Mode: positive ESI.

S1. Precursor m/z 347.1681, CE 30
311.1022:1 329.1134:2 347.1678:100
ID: The ion is C14H28NaO8+. Another ion of the same compound would help confirm this. RT 4.5 min.

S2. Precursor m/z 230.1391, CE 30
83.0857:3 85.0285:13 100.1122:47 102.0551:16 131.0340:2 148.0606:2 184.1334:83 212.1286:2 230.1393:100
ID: [M+H]+ of C11H19NO4; best candidate, uncertain: 2-(cyclohexylamino)pentanedioic acid, O=C(O)CCC(NC1CCCCC1)C(=O)O. RT 4.5 min.
Assigned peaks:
- m/z 230.1393 C11H20NO4+ (precursor)
- m/z 184.1334 C10H18NO2+ loss of CH2O2
- m/z 102.0551 C4H8NO2+
- m/z 100.1122 C6H14N+
- m/z 85.0285 C4H5O2+
- m/z 83.0857 C6H11+
Possible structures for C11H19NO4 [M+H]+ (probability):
- 2-(cyclohexylamino)pentanedioic acid, O=C(O)CCC(NC1CCCCC1)C(=O)O (61%)
- none of these (39%)

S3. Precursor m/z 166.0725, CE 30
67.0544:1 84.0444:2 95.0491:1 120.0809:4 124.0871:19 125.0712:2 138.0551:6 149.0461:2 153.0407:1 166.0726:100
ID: Tentative composition C6H8N5O+. RT 4.5 min.

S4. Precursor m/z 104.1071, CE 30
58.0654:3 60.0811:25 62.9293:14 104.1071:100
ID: Likely Choline, C[N+](C)(C)CCO (C5H14NO, [M]+). Class: Organonitrogen compounds. RT 4.5 min.
Assigned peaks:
- m/z 104.1071 C5H14NO+ (precursor)
- m/z 60.0811 C3H10N+ protonated trimethylamine
- m/z 58.0654 C3H8N+ dimethyliminium
Possible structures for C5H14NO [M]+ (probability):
- Choline, C[N+](C)(C)CCO (81%)
- none of these (19%)

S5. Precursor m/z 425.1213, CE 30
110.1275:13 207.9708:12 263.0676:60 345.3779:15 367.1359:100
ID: Tentative composition C21H22NaO8+. A better scan would help confirm this. RT 4.5 min.

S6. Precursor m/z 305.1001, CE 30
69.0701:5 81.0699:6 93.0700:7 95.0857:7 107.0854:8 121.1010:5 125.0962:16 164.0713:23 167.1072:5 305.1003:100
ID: Ion C11H22KO7+, likely [M+K]+ of C11H22O7; structure open. Another ion of the same compound would help confirm this. RT 4.5 min.
Assigned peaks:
- m/z 305.1003 C11H22KO7+ (precursor)
- m/z 167.1072 C10H15O2+
- m/z 125.0962 C8H13O+
- m/z 121.1010 C9H13+
- m/z 107.0854 C8H11+
- m/z 95.0857 C7H11+
- m/z 93.0700 C7H9+
- m/z 81.0699 C6H9+
- m/z 69.0701 C5H9+

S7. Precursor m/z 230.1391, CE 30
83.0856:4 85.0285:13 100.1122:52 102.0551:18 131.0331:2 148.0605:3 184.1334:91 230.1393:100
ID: [M+H]+ of C11H19NO4; best candidate, uncertain: 2-(cyclohexylamino)pentanedioic acid, O=C(O)CCC(NC1CCCCC1)C(=O)O. RT 4.5 min.
Assigned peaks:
- m/z 230.1393 C11H20NO4+ (precursor)
- m/z 184.1334 C10H18NO2+ loss of CH2O2
- m/z 102.0551 C4H8NO2+
- m/z 100.1122 C6H14N+
- m/z 85.0285 C4H5O2+
- m/z 83.0856 C6H11+
Possible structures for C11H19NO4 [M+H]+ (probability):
- 2-(cyclohexylamino)pentanedioic acid, O=C(O)CCC(NC1CCCCC1)C(=O)O (61%)
- none of these (39%)

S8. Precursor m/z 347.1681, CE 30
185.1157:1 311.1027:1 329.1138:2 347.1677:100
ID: The ion is C14H28NaO8+. Another ion of the same compound would help confirm this. RT 4.5 min.

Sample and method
Species: Arabidopsis thaliana
Acquired on: Thermo Q Exactive HF hybrid Orbitrap
Sample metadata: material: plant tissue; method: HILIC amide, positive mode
Study: Arabidopsis Nit1 knockout metabolomics
